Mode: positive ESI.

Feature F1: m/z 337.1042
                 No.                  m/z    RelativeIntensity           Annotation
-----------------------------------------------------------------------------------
                   1              55.0547                    3              C4H7+
                   2              67.0546                    8              C5H7+
                   3              69.0339                    3             C4H5O+
                   4              69.0703                    4              C5H9+
                   5              71.0858                    5             C5H11+
                   6              81.0701                   13              C6H9+
                   7              83.0494                    4             C5H7O+
                   8              83.0859                    4             C6H11+
                   9              85.0651                    4             C5H9O+
                  10              95.0856                   13             C7H11+
                  11              97.0648                    4             C6H9O+
                  12              99.0805                    4            C6H11O+
                  13             105.0338                   13             C7H5O+
                  14             107.0856                    9             C8H11+
                  15             109.1014                    4             C8H13+
                  16             121.0650                    3             C8H9O+
                  17             123.0807                    4            C8H11O+
                  18             125.0960                    5            C8H13O+
                  19             133.1012                    4            C10H13+
                  20             137.0964                    5            C9H13O+
                  21             164.0710                    4
                  22             181.0833                    4
                  23             193.0847                    5
                  24             291.1946                    8
                  25             318.2095                    5
                  26             319.1892                   12
                  27             319.2252                   24
                  28             337.1051                  100 C18H18NaO5+ precursor
Assignment: Ion formula probably C18H18NaO5+. This scan alone may not settle the call. It comes off at 4.8 min.

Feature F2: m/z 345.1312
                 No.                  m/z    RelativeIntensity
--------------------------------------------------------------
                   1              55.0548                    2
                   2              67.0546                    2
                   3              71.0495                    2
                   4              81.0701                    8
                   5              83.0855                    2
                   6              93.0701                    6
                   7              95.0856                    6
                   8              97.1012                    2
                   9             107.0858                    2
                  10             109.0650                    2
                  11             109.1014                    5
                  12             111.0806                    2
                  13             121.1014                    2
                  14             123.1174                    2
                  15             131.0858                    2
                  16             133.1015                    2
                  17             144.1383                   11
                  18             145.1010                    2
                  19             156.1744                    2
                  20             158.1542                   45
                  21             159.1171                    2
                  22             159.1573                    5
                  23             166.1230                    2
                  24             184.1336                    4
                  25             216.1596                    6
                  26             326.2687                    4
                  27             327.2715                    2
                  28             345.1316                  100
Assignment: Ion formula probably C17H22NaO6+. Another ion of the same compound would help confirm this. It comes off at 4.7 min.

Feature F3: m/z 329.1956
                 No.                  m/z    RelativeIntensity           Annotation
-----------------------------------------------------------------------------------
                   1              55.0548                   17              C4H7+
                   2              57.0705                    5              C4H9+
                   3              67.0546                   18              C5H7+
                   4              69.0339                    4             C4H5O+
                   5              69.0703                    8              C5H9+
                   6              71.0859                    9             C5H11+
                   7              79.0545                    9              C6H7+
                   8              81.0701                   23              C6H9+
                   9              83.0856                   22             C6H11+
                  10              91.0542                    4              C7H7+
                  11              93.0700                   14              C7H9+
                  12              95.0856                  100             C7H11+
                  13              97.1013                   55             C7H13+
                  14              99.0807                   11            C6H11O+
                  15             105.0700                    4
                  16             107.0856                   21             C8H11+
                  17             109.1016                    5             C8H13+
                  18             121.1014                   11             C9H13+
                  19             123.0807                   19            C8H11O+
                  20             123.1176                    4
                  21             125.0962                   68            C8H13O+
                  22             135.0810                    4            C9H11O+
                  23             141.0914                   15           C8H13O2+
                  24             153.0914                    4           C9H13O2+
                  25             171.1009                    7           C9H15O3+
                  26             189.1124                   55           C9H17O4+
                  27             268.1204                    8
                  28             298.1313                   15
Assignment: Likely formula C17H28O6 ([M+H]+, ion C17H29O6+). It comes off at 4.8 min.

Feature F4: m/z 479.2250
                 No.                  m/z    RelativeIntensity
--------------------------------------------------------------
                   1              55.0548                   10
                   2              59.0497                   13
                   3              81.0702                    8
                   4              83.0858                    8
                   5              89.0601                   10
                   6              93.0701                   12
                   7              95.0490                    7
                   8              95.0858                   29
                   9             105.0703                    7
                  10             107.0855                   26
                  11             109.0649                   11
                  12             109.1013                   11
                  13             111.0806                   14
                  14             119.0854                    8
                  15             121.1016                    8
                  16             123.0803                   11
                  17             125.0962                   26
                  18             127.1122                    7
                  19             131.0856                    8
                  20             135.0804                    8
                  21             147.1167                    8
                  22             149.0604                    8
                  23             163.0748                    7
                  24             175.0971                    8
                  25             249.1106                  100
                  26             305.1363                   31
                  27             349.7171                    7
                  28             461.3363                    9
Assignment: Fragments with one fitting formula: 147.1167 C11H15+, 135.0804 C9H11O+, 131.0856 C10H11+, 127.1122 C8H15O+, 125.0962 C8H13O+, 123.0803 C8H11O+, 121.1016 C9H13+, 119.0854 C9H11+, 111.0806 C7H11O+, 109.1013 C8H13+, 109.0649 C7H9O+, 107.0855 C8H11+, 105.0703 C8H9+, 95.0858 C7H11+, 95.0490 C6H7O+, 93.0701 C7H9+, 89.0601 C4H9O2+, 83.0858 C6H11+, 81.0702 C6H9+, 59.0497 C3H7O+, 55.0548 C4H7+. Ranked ion formulas (unconfirmed): C23H36NaO9+ (score 0.26, explains 96%). It comes off at 4.7 min.

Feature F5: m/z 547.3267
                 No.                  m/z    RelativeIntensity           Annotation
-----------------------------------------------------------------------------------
                   1              57.0703                    9              C4H9+
                   2              67.0546                    7              C5H7+
                   3              71.0494                    6             C4H7O+
                   4              71.0859                   18             C5H11+
                   5              81.0335                    5             C5H5O+
                   6              81.0702                    7              C6H9+
                   7              83.0855                    7             C6H11+
                   8              85.1014                   22             C6H13+
                   9              89.0599                   60
                  10              93.0699                    8              C7H9+
                  11              99.0440                    5            C5H7O2+
                  12             104.1067                    7           C5H14NO+
                  13             105.0339                    6             C7H5O+
                  14             107.0856                   10             C8H11+
                  15             111.0810                    5            C7H11O+
                  16             123.0803                    4            C8H11O+
                  17             125.0960                    6            C8H13O+
                  18             131.0855                    6            C10H11+
                  19             133.0861                   46
                  20             149.0596                    5            C9H9O2+
                  21             177.1124                    5
                  22             180.1024                    5         C10H14NO2+
                  23             255.1496                   91         C16H19N2O+
                  24             256.1524                    5
                  25             355.2033                    5        C21H27N2O3+
                  26             422.2449                  100        C25H32N3O3+
                  27             423.2481                    7
                  28             492.2821                    5
Assignment: Likely formula C32H42N4O4 ([M+H]+, ion C32H43N4O4+). This scan alone may not settle the call. It comes off at 4.9 min.

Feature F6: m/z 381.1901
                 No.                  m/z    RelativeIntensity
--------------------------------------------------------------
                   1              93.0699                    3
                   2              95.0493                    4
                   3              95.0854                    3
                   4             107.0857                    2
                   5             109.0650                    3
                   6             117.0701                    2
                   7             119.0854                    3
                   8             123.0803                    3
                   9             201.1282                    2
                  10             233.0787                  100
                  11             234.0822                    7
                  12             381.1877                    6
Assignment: Ion formula probably C20H29O7+. This scan alone may not settle the call. It comes off at 4.8 min.

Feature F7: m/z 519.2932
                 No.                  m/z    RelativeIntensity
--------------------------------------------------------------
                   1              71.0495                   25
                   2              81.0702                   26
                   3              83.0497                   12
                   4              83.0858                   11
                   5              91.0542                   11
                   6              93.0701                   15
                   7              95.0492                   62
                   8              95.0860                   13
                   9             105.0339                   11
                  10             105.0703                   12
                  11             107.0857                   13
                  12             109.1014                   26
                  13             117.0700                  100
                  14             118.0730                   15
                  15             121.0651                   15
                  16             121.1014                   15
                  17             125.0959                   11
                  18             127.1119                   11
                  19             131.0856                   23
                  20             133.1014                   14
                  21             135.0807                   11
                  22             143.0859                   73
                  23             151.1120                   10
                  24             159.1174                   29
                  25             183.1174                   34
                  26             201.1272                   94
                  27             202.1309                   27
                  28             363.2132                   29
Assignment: Fragments with one fitting formula: 159.1174 C12H15+, 151.1120 C10H15O+, 143.0859 C11H11+, 135.0807 C9H11O+, 133.1014 C10H13+, 131.0856 C10H11+, 127.1119 C8H15O+, 121.1014 C9H13+, 121.0651 C8H9O+, 117.0700 C9H9+, 109.1014 C8H13+, 107.0857 C8H11+, 105.0703 C8H9+, 95.0860 C7H11+, 95.0492 C6H7O+, 93.0701 C7H9+, 91.0542 C7H7+, 83.0858 C6H11+, 83.0497 C5H7O+, 81.0702 C6H9+, 71.0495 C4H7O+. Ranked ion formulas (unconfirmed): C27H44NaO8+ (score 0.15, explains 92%). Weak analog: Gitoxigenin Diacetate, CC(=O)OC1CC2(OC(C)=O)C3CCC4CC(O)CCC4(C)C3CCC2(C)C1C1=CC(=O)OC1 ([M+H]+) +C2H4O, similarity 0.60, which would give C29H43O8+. It comes off at 4.7 min.

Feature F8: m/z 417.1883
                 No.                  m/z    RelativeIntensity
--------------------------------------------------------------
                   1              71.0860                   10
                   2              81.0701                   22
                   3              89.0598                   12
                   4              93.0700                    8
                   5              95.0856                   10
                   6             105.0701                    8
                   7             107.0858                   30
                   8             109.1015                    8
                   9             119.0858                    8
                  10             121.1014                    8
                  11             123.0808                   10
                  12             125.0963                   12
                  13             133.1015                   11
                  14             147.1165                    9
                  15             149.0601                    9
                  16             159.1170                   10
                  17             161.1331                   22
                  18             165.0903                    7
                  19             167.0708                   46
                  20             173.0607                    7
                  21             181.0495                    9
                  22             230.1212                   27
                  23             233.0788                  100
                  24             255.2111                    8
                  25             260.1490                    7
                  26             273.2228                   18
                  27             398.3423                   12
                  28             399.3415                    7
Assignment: Fragments with one fitting formula: 167.0708 C9H11O3+, 161.1331 C12H17+, 159.1170 C12H15+, 147.1165 C11H15+, 133.1015 C10H13+, 125.0963 C8H13O+, 123.0808 C8H11O+, 121.1014 C9H13+, 119.0858 C9H11+, 109.1015 C8H13+, 107.0858 C8H11+, 105.0701 C8H9+, 95.0856 C7H11+, 93.0700 C7H9+, 89.0598 C4H9O2+, 81.0701 C6H9+, 71.0860 C5H11+. Ranked ion formulas (unconfirmed): C21H30NaO7+ (score 0.18, explains 84%). It comes off at 4.8 min.

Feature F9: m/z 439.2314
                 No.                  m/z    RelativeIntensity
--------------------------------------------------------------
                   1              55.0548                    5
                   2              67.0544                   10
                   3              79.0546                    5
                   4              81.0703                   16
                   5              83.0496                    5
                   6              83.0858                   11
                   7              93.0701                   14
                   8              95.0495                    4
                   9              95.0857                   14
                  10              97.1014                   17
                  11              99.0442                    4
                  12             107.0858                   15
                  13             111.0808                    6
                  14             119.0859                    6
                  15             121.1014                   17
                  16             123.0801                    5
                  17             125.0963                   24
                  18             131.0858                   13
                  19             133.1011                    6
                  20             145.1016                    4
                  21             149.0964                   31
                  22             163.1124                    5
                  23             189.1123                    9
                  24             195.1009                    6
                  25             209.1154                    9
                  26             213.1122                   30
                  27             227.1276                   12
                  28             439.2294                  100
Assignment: Ranked ion formulas (unconfirmed): C23H35O8+ (score 0.52, explains 92%). If C23H35O8+: fragments: 227.1276 C12H19O4+, 213.1122 C11H17O4+, 195.1009 C11H15O3+, 189.1123 C9H17O4+, 163.1124 C11H15O+, 149.0964 C10H13O+, 145.1016 C11H13+, 133.1011 C10H13+, 131.0858 C10H11+, 125.0963 C8H13O+, 123.0801 C8H11O+, 121.1014 C9H13+, 119.0859 C9H11+, 111.0808 C7H11O+, 107.0858 C8H11+, 99.0442 C5H7O2+, 97.1014 C7H13+, 95.0857 C7H11+, 95.0495 C6H7O+, 93.0701 C7H9+, 83.0858 C6H11+, 83.0496 C5H7O+, 81.0703 C6H9+, 79.0546 C6H7+, 67.0544 C5H7+, 55.0548 C4H7+. It comes off at 4.7 min.

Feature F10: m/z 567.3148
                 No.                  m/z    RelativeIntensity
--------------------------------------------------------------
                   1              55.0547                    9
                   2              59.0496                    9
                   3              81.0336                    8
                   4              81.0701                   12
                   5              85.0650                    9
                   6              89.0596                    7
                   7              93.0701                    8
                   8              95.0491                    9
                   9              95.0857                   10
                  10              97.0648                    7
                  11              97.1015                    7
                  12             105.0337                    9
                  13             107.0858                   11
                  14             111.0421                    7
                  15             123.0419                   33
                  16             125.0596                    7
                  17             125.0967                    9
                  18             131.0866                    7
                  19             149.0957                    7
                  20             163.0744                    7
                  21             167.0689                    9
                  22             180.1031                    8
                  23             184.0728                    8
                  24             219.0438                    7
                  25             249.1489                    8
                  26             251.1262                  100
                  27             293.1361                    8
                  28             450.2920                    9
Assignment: Fragments with one fitting formula: 125.0967 C8H13O+, 125.0596 C7H9O2+, 107.0858 C8H11+, 97.1015 C7H13+, 97.0648 C6H9O+, 95.0857 C7H11+, 95.0491 C6H7O+, 93.0701 C7H9+, 89.0596 C4H9O2+, 85.0650 C5H9O+, 81.0701 C6H9+, 81.0336 C5H5O+, 59.0496 C3H7O+, 55.0547 C4H7+. It comes off at 4.8 min.

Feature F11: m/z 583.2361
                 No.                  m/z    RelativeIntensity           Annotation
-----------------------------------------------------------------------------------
                   1              79.0545                   18              C6H7+
                   2              81.0700                    8              C6H9+
                   3              83.0494                   20             C5H7O+
                   4              91.0543                    8              C7H7+
                   5              93.0697                   14              C7H9+
                   6              95.0492                   43             C6H7O+
                   7             105.0701                   13              C8H9+
                   8             107.0859                    7             C8H11+
                   9             117.0699                   30              C9H9+
                  10             119.0854                   12             C9H11+
                  11             121.0647                   14             C8H9O+
                  12             125.0959                    7            C8H13O+
                  13             129.0698                   14             C10H9+
                  14             131.0858                   27            C10H11+
                  15             133.0645                    8             C9H9O+
                  16             143.0858                  100            C11H11+
                  17             155.0852                   16            C12H11+
                  18             157.1013                   18            C12H13+
                  19             159.0808                    7           C11H11O+
                  20             159.1170                   17            C12H15+
                  21             183.1176                   16            C14H15+
                  22             201.1275                   44           C14H17O+
                  23             283.1320                   17
                  24             343.1531                   15        C18H24NaO5+
                  25             403.1738                   21        C20H28NaO7+
                  26             463.1962                   33
                  27             523.2163                   47       C24H36NaO11+
                  28             583.2343                   53 C26H40NaO13+ precursor
Assignment: Ion formula probably C26H40NaO13+. It comes off at 4.8 min.

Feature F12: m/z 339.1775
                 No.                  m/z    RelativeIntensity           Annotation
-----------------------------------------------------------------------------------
                   1              55.0547                    4              C4H7+
                   2              57.0704                    7              C4H9+
                   3              67.0546                    3
                   4              69.0340                    3
                   5              71.0858                    4
                   6              81.0701                   16              C6H9+
                   7              83.0859                    3
                   8              85.0651                    4             C5H9O+
                   9              93.0699                    8              C7H9+
                  10              95.0856                   10             C7H11+
                  11              97.0649                    3
                  12             100.0220                    7
                  13             107.0858                    4             C8H11+
                  14             109.0654                    4
                  15             109.1015                    4
                  16             118.0319                    9
                  17             123.0806                    4
                  18             125.0961                    9            C8H13O+
                  19             163.0521                   45
                  20             167.1298                    4
                  21             168.1384                   28
                  22             169.1418                    4
                  23             179.9881                    7
                  24             181.0626                  100
                  25             237.1259                    9
                  26             283.1309                    4
                  27             320.2239                    7
                  28             339.1783                   66 C16H28NaO6+ precursor
Assignment: Likely formula C16H28O6 ([M+Na]+, ion C16H28NaO6+). Another ion of the same compound would help confirm this. It comes off at 4.7 min.

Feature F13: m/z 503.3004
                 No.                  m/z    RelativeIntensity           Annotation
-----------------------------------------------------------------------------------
                   1              71.0858                   11             C5H11+
                   2              81.0701                   12              C6H9+
                   3              83.0858                   13             C6H11+
                   4              85.0653                   10             C5H9O+
                   5              85.1012                    9             C6H13+
                   6              89.0598                  100
                   7              93.0698                   10              C7H9+
                   8              95.0493                   40             C6H7O+
                   9              95.0857                   30             C7H11+
                  10              99.0440                    9            C5H7O2+
                  11             105.0341                    9             C7H5O+
                  12             105.0700                   11              C8H9+
                  13             107.0856                   30             C8H11+
                  14             109.1015                    8             C8H13+
                  15             119.0859                    9             C9H11+
                  16             121.1011                   12             C9H13+
                  17             125.0960                   16            C8H13O+
                  18             127.1118                   10            C8H15O+
                  19             133.0863                   27
                  20             133.1015                   13            C10H13+
                  21             143.0859                    9            C11H11+
                  22             145.1011                   10            C11H13+
                  23             149.0601                   13            C9H9O2+
                  24             149.0958                    9           C10H13O+
                  25             153.0909                    8           C9H13O2+
                  26             163.1114                    8           C11H15O+
                  27             173.0974                    9
                  28             503.3015                   92 C29H43O7+ precursor
Assignment: Ion formula probably C29H43O7+. It comes off at 4.8 min.

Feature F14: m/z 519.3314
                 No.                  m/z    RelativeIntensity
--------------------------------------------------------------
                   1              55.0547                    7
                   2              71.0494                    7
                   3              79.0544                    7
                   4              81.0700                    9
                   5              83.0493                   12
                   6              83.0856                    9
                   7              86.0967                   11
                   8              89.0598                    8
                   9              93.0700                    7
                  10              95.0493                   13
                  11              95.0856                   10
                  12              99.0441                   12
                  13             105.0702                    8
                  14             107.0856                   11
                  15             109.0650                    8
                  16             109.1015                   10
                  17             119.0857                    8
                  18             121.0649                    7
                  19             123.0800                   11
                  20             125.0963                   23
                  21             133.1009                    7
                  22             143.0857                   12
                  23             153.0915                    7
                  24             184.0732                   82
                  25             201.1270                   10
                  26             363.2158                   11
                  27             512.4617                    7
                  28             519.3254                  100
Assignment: Fragments with one fitting formula: 153.0915 C9H13O2+, 143.0857 C11H11+, 133.1009 C10H13+, 125.0963 C8H13O+, 121.0649 C8H9O+, 119.0857 C9H11+, 109.1015 C8H13+, 109.0650 C7H9O+, 107.0856 C8H11+, 105.0702 C8H9+, 99.0441 C5H7O2+, 95.0856 C7H11+, 95.0493 C6H7O+, 93.0700 C7H9+, 89.0598 C4H9O2+, 86.0967 C5H12N+, 83.0856 C6H11+, 83.0493 C5H7O+, 81.0700 C6H9+, 79.0544 C6H7+, 71.0494 C4H7O+, 55.0547 C4H7+. It comes off at 4.9 min.

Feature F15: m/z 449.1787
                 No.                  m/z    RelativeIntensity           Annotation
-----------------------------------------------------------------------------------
                   1              81.0699                    2              C6H9+
                   2              83.0858                    1             C6H11+
                   3              91.0540                    1              C7H7+
                   4              93.0701                    1              C7H9+
                   5              95.0855                    1             C7H11+
                   6              99.0442                    1            C5H7O2+
                   7             105.0336                    1             C7H5O+
                   8             107.0855                    3             C8H11+
                   9             109.0647                    1             C7H9O+
                  10             119.0855                    1             C9H11+
                  11             123.0808                    1            C8H11O+
                  12             125.0961                    1            C8H13O+
                  13             133.1012                    1            C10H13+
                  14             135.0808                    1            C9H11O+
                  15             149.0592                    1            C9H9O2+
                  16             149.0962                    1           C10H13O+
                  17             191.1049                    1        C10H16NaO2+
                  18             193.1204                    4        C10H18NaO2+
                  19             229.0699                    1
                  20             249.1474                    1        C13H22NaO3+
                  21             251.1250                    1        C12H20NaO4+
                  22             276.1955                    4
                  23             277.1971                    1
                  24             290.2115                    4
                  25             291.2165                    1
                  26             327.1442                    1          C16H23O7+
                  27             333.0938                    3        C15H18NaO7+
                  28             449.1791                  100 C21H30NaO9+ precursor
Assignment: Ion formula probably C21H30NaO9+. This scan alone may not settle the call. It comes off at 4.7 min.

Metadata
Species: Homo sapiens
Mass spectrometer: Q Exactive
Study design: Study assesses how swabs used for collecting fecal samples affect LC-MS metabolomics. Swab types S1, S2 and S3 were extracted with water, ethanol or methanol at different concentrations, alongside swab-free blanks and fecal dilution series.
Run details: method: C18 RP-UHPLC Q Exactive positive; extract: 50% methanol; material: feces; swab type: S2
Project: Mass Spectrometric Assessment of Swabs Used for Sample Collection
